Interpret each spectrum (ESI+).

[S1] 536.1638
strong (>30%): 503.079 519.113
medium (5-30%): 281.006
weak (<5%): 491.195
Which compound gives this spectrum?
Reads as siloxane background ion. This scan alone may not settle the call. (p = 0.93). Retention 18 s.

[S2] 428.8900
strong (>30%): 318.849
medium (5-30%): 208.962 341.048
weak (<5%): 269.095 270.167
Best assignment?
Composition C9H16Cl6O4P+; not identified further. This scan alone may not settle the call. Much of the strong signal is not assigned to this ion. Retention 15 s.

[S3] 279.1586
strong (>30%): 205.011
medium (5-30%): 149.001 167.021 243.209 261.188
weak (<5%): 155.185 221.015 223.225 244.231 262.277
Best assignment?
Ion formula probably C16H23O4+. This scan alone may not settle the call. Much of the strong signal is not assigned to this ion. Retention 30 s.

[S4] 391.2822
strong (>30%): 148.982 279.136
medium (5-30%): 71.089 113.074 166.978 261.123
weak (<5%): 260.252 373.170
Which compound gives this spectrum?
Ion formula probably C24H39O4+. This scan alone may not settle the call. Much of the strong signal is not assigned to this ion. Retention 3 s.

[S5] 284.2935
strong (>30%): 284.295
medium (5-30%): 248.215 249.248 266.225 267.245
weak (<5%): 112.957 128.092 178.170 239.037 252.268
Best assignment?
Ion formula probably C18H38NO+. Retention 4 s.

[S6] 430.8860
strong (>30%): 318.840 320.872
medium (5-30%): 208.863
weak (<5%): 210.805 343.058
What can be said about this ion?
Reads as inorganic or metal-containing ion. This scan alone may not settle the call. (p = 0.77). Retention 7 s.

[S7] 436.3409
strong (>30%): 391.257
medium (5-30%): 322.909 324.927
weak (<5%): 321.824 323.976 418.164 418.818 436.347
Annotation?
Ion formula probably C26H46NO4+. This scan alone may not settle the call. Much of the strong signal is not assigned to this ion. Retention 20 s.

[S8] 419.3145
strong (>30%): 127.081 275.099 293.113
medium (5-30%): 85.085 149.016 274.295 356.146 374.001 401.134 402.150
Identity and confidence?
Ion formula probably C26H43O4+. This scan alone may not settle the call. Much of the strong signal is not assigned to this ion. Retention 26 s.

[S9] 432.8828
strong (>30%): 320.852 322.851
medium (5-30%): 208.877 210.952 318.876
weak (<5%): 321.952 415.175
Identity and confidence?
Reads as inorganic or metal-containing ion. This scan alone may not settle the call. (p = 0.78). Retention 8 s.

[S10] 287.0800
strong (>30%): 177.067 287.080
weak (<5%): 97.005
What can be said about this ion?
Ion formula probably C9H21O6P2+. (p = 0.67). Retention 22 s.
Fragment ions: 177.067: C7H14O3P+ (loss of C2H7O3P); 287.080: C9H21O6P2+ precursor
Possible structures for C9H20O6P2 [M+H]+ (probability): CCC1(COP(C)(=O)OC)COP(C)(=O)OC1: 29%; not listed: 71%

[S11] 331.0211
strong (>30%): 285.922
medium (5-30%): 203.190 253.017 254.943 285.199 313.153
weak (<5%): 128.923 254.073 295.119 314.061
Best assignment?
Reads as inorganic or metal-containing ion. This scan alone may not settle the call. (p = 0.78). Retention 24 s.

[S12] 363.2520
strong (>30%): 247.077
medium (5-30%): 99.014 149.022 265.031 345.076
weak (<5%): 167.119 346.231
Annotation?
Ion formula probably C22H35O4+. This scan alone may not settle the call. Much of the strong signal is not assigned to this ion. Retention 16 s.

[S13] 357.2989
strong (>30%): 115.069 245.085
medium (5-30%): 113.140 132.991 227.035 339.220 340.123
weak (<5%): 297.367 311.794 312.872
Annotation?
Ion formula probably C21H41O4+. This scan alone may not settle the call. Much of the strong signal is not assigned to this ion. Retention 12 s.

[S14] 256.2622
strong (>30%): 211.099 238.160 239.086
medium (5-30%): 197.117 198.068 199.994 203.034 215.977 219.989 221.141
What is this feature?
Ion formula probably C16H34NO+. Retention 6 s.

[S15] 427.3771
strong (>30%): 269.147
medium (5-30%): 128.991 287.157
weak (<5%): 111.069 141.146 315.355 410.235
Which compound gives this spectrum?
Composition C26H51O4+; not identified further. This scan alone may not settle the call. Much of the strong signal is not assigned to this ion. Retention 27 s.

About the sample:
Organism: Mus musculus
Acquired on: LTQ Orbitrap Velos
Sample metadata: material: brain cortex; method: LC-MS/MS lipidomics, positive mode, C18 150 mm; extract: MPLEx chloroform/methanol, lipid phase; treatment: wild-type West Nile virus; time: 2 days; strain: C57BL/6J
Title: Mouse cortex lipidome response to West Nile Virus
